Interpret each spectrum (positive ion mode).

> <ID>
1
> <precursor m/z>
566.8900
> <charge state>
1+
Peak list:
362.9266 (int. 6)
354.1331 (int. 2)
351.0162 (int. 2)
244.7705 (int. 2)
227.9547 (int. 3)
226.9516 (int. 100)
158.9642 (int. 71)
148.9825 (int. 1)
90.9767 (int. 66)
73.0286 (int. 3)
Reads as inorganic or metal-containing ion. Retention time: 303 s.

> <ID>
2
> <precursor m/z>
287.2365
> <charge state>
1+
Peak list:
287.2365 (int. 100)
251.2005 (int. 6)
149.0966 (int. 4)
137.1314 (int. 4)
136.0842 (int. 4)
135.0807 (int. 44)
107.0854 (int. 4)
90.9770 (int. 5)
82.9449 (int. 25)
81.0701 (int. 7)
C20H31O+; most likely C20H30O as [M+H]+. No structure assigned. Retention time: 303 s.
Fragment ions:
81.0701 C6H9+
107.0854 C8H11+
135.0807 C9H11O+
137.1314 C10H17+
149.0966 C10H13O+
287.2365 C20H31O+ precursor
Ranked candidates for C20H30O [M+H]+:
0.05 CC1=CC23CCC4C(C)(C)CCCC4(C)C2CC1CC3=O
0.05 Ferruginol, CC(C)c1cc2c(cc1O)C1(C)CCCC(C)(C)C1CC2
0.90 not listed

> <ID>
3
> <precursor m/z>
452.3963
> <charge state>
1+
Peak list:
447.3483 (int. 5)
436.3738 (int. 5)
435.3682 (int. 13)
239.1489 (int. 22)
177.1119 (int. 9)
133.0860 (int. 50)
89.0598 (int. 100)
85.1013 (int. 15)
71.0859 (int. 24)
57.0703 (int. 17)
[M+NH4]+ of C24H50O6; a weak lead is CCCCCCCCCCCCCCOCCOCCOCCOCCOCCO or something close to it. Likely class: Organooxygen compounds. Retention time: 303 s.
Fragment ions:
57.0703 C4H9+
71.0859 C5H11+
85.1013 C6H13+
239.1489 C10H23O6+
435.3682 C24H51O6+ loss of NH3
Ranked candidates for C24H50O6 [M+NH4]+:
0.55 CCCCCCCCCCCCCCOCCOCCOCCOCCOCCO
0.45 not listed

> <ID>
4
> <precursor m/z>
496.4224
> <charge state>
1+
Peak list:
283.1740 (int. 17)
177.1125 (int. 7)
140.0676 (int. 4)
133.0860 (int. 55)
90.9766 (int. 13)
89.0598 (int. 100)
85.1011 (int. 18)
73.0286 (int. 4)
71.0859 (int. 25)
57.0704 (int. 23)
[M+NH4]+ of C26H54O7; a weak lead is 3,6,9,12,15,18-Hexaoxadotriacontan-1-ol, CCCCCCCCCCCCCCOCCOCCOCCOCCOCCOCCO or something close to it. Likely class: Organooxygen compounds. Retention time: 304 s.
Fragment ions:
57.0704 C4H9+
71.0859 C5H11+
85.1011 C6H13+
283.1740 C12H27O7+
Ranked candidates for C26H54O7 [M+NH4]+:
0.58 3,6,9,12,15,18-Hexaoxadotriacontan-1-ol, CCCCCCCCCCCCCCOCCOCCOCCOCCOCCOCCO
0.42 not listed

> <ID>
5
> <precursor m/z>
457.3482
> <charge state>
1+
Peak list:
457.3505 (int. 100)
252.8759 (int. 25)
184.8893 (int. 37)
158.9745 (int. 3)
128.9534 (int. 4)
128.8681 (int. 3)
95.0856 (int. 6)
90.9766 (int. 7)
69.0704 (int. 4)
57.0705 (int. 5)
Ion formula C24H50NaO6+; adduct and structure open. Another ion of the same compound would help confirm this. Retention time: 304 s.

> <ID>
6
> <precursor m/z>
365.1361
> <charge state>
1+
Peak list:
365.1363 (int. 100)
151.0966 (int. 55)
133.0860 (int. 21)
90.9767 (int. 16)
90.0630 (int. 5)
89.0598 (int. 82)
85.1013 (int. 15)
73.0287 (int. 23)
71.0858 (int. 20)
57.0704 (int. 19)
By mass alone: 89.0598 C4H9O2+, 85.1013 C6H13+, 73.0287 C3H5O2+, 71.0858 C5H11+, 57.0704 C4H9+. Often a marker: 89.0598 (polyethylene glycol unit); isomers are possible. Candidate ion formulas, none certain: C22H21O5+ (76% of fragment height). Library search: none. Retention time: 304 s.

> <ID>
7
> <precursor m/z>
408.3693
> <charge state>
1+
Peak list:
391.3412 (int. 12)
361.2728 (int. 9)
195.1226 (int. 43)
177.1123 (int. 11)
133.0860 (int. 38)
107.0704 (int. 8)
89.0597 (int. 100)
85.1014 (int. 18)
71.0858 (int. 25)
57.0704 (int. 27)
[M+NH4]+ of C22H46O5; a weak lead is 2-[2-[2-(2-tetradecoxyethoxy)ethoxy]ethoxy]ethanol, CCCCCCCCCCCCCCOCCOCCOCCOCCO or something close to it. Likely class: Organooxygen compounds. Retention time: 305 s.
Fragment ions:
57.0704 C4H9+
71.0858 C5H11+
85.1014 C6H13+
107.0704 C4H11O3+
195.1226 C8H19O5+
391.3412 C22H47O5+ loss of NH3
Ranked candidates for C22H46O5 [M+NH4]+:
0.69 2-[2-[2-(2-tetradecoxyethoxy)ethoxy]ethoxy]ethanol, CCCCCCCCCCCCCCOCCOCCOCCOCCO
0.31 not listed

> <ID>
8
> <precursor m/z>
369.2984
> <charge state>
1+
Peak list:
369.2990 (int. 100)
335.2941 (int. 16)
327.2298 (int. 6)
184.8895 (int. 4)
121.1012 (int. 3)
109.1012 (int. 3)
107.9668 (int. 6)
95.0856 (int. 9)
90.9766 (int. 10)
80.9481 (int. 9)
Ion formula probably C22H41O4+. This scan alone may not settle the call. Retention time: 305 s.

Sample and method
Source: Homo sapiens
Acquired on: Q Exactive
Sample: extract: ethanol-water (9:1); run type: standard; method: C18 reverse phase, positive ESI, Q Exactive
